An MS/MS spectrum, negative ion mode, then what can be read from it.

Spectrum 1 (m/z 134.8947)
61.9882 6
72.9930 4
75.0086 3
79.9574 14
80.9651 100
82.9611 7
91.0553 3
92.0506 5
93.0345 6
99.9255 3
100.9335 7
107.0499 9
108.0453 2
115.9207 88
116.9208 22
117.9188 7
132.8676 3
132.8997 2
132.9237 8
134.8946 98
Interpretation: Reads as inorganic or metal-containing ion. Elutes at 12.9 min. Collision energy 30.

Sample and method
Source: Homo sapiens
Acquired on: Thermo Q Exactive Orbitrap
Sample: clinical group: treatment-resistant depression; treatment: placebo; material: blood serum; sample source: Blood serum; chromatography: Reversed phase; ACQUITY UPLC BEH C18 (50 x 2.1 mm, 1.7 µm)
Project: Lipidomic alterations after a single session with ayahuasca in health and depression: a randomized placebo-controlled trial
